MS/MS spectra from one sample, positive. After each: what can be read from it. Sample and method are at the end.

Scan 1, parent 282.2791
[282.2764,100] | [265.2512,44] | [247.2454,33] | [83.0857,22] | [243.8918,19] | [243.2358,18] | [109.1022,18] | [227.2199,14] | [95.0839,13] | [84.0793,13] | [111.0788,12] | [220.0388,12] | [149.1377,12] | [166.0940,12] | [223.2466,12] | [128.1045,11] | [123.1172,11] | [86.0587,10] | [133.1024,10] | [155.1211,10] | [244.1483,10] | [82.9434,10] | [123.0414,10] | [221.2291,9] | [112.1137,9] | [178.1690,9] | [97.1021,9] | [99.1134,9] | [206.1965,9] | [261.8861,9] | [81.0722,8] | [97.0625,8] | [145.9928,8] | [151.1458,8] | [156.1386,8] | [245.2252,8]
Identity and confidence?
The ion is C18H36NO+. RT = 6.3 min

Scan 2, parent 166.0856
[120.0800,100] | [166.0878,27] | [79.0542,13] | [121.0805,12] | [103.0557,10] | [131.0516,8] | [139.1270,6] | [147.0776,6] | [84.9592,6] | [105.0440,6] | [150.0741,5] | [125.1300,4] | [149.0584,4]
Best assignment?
Tentatively Phenylalanine, NC(Cc1ccccc1)C(=O)O (C9H11NO2, [M+H]+). A better scan would help confirm this. Confidence 0.66. RT = 6.5 min.
Peaks: 149.0584 C9H9O2+ (loss of NH3); 79.0542 C6H7+ (loss of C3H5NO2)
Candidates for C9H11NO2 [M+H]+, with the chance of each: Phenylalanine, NC(Cc1ccccc1)C(=O)O: 66%; something else: 34%

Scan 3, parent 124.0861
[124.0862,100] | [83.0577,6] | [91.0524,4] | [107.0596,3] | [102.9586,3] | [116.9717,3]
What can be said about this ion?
Best ion formula, uncertain: C6H10N3+. RT = 7.9 min

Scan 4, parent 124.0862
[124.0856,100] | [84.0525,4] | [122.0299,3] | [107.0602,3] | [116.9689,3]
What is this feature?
Best ion formula, uncertain: C6H10N3+. RT = 7.7 min

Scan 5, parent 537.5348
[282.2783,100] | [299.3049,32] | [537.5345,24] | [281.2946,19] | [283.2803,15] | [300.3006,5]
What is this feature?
Tentatively N-[2-(hexadecanoylamino)ethyl]hexadecanamide, CCCCCCCCCCCCCCCC(=O)NCCNC(=O)CCCCCCCCCCCCCCC or a related isomer (C34H68N2O2, [M+H]+). Confidence 0.68. RT = 7.5 min.
Peaks: 537.5345 C34H69N2O2+ precursor; 299.3049 C18H39N2O+; 282.2783 C18H36NO+; 281.2946 C18H37N2+
Candidates for C34H68N2O2 [M+H]+, with the chance of each: N-[2-(hexadecanoylamino)ethyl]hexadecanamide, CCCCCCCCCCCCCCCC(=O)NCCNC(=O)CCCCCCCCCCCCCCC: 68%; something else: 32%

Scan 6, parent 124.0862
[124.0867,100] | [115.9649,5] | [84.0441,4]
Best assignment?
Best ion formula, uncertain: C6H10N3+. A better scan would help confirm this. RT = 7.7 min

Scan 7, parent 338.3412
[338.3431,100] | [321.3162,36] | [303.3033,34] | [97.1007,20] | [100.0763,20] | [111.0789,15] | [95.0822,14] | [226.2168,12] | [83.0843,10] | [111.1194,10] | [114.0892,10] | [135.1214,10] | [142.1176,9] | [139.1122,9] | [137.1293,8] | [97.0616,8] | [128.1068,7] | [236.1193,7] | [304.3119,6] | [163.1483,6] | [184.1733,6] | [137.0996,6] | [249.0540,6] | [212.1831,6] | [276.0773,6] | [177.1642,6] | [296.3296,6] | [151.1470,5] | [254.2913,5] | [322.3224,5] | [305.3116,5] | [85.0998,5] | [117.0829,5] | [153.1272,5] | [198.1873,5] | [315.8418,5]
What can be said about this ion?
Likely the lipid FA 22:1 amide (C22H43NO, [M+H]+). Confidence 0.90. RT = 7.7 min.
Peaks: 338.3431 C22H44NO+ precursor; 321.3162 C22H41O+ (loss of NH3); 303.3033 C22H39+ (loss of H2O + NH3); 296.3296 C20H42N+ (loss of C2H2O); 226.2168 C14H28NO+ (loss of C8H16); 177.1642 C13H21+ (loss of C9H23NO); 163.1483 C12H19+ (loss of C10H25NO); 153.1272 C10H17O+ (loss of C12H27N); 151.1470 C11H19+ (loss of C11H25NO); 139.1122 C9H15O+ (loss of C13H29N); 128.1068 C7H14NO+; 111.0789 C7H11O+; 100.0763 C5H10NO+; 97.1007 C7H13+; 85.0998 C6H13+; 83.0843 C6H11+

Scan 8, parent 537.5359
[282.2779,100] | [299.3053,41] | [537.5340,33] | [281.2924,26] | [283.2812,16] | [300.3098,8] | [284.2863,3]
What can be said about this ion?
Tentatively N-[2-(hexadecanoylamino)ethyl]hexadecanamide, CCCCCCCCCCCCCCCC(=O)NCCNC(=O)CCCCCCCCCCCCCCC or a related isomer (C34H68N2O2, [M+H]+). Class: Fatty Acyls. Confidence 0.68. RT = 7.5 min.
Peaks: 537.5340 C34H69N2O2+ precursor; 299.3053 C18H39N2O+; 282.2779 C18H36NO+; 281.2924 C18H37N2+
Candidates for C34H68N2O2 [M+H]+, with the chance of each: N-[2-(hexadecanoylamino)ethyl]hexadecanamide, CCCCCCCCCCCCCCCC(=O)NCCNC(=O)CCCCCCCCCCCCCCC: 68%; something else: 32%

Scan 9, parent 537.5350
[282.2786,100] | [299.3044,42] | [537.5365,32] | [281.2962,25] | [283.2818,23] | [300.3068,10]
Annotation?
Tentatively N-[2-(hexadecanoylamino)ethyl]hexadecanamide, CCCCCCCCCCCCCCCC(=O)NCCNC(=O)CCCCCCCCCCCCCCC or a related isomer (C34H68N2O2, [M+H]+). A better scan would help confirm this. Confidence 0.63. RT = 7.5 min.
Peaks: 537.5365 C34H69N2O2+ precursor; 299.3044 C18H39N2O+; 282.2786 C18H36NO+
Candidates for C34H68N2O2 [M+H]+, with the chance of each: N-[2-(hexadecanoylamino)ethyl]hexadecanamide, CCCCCCCCCCCCCCCC(=O)NCCNC(=O)CCCCCCCCCCCCCCC: 63%; something else: 37%

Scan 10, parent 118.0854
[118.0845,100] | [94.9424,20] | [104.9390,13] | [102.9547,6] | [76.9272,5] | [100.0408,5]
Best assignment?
The ion is C5H12NO2+. A better scan would help confirm this. RT = 6.9 min

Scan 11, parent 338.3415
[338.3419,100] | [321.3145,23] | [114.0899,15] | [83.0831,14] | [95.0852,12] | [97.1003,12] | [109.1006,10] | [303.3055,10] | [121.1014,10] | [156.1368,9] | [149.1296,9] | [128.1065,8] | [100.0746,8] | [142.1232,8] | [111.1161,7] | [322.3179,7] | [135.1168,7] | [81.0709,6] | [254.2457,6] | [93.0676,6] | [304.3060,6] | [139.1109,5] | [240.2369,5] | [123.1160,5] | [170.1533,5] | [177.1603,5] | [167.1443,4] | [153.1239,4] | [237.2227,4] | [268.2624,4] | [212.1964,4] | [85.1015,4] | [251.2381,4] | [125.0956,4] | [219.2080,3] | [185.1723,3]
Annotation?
Tentatively the lipid FA 22:1 amide (C22H43NO, [M+H]+). Confidence 0.57. RT = 7.8 min.
Peaks: 338.3419 C22H44NO+ precursor; 321.3145 C22H41O+ (loss of NH3); 303.3055 C22H39+ (loss of H2O + NH3); 268.2624 C17H34NO+ (loss of C5H10); 254.2457 C16H32NO+ (loss of C6H12); 170.1533 C10H20NO+ (loss of C12H24); 156.1368 C9H18NO+ (loss of C13H26); 142.1232 C8H16NO+ (loss of C14H28); 139.1109 C9H15O+ (loss of C13H29N); 135.1168 C10H15+; 128.1065 C7H14NO+; 125.0956 C8H13O+; 123.1160 C9H15+; 121.1014 C9H13+; 114.0899 C6H12NO+; 111.1161 C8H15+; 109.1006 C8H13+; 100.0746 C5H10NO+; 97.1003 C7H13+; 95.0852 C7H11+; 85.1015 C6H13+

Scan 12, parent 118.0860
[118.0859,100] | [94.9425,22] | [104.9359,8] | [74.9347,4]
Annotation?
The ion is C5H12NO2+. RT = 6.6 min

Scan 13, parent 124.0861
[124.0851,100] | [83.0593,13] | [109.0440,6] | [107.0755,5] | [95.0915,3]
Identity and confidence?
The ion is C6H10N3+. A better scan would help confirm this. RT = 7.8 min

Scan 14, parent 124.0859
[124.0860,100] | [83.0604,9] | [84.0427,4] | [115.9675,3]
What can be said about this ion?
The ion is C6H10N3+. A better scan would help confirm this. Confidence 0.92. RT = 7.9 min.
Peaks: 124.0860 C6H10N3+ precursor; 83.0604 C4H7N2+ (loss of C2H3N)

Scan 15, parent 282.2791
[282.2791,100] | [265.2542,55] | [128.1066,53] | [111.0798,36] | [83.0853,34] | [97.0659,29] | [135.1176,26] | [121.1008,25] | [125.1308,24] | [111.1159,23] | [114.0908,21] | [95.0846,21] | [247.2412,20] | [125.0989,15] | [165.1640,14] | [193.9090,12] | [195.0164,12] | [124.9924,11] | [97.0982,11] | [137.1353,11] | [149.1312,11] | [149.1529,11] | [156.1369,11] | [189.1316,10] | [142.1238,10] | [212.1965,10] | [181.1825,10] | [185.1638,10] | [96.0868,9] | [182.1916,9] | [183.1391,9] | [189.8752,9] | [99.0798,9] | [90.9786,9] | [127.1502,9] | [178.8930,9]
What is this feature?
The ion is C18H36NO+. RT = 6.3 min

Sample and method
Species named by the depositors: Homo sapiens
Instrument: maXis
Study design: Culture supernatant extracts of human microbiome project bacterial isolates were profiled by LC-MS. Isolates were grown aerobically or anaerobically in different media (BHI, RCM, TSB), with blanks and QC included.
Sample metadata: extract: SPE, 100% methanol elution; medium: reinforced clostridial medium; setting: aerobic; method: C18 reverse phase, positive ESI, maXis Impact HD; strain: Klebsiella oxytoca MIT 10-5248; material: culture supernatant
Dataset: HMP cultures full set
Tags: bacteria, cultures, gut
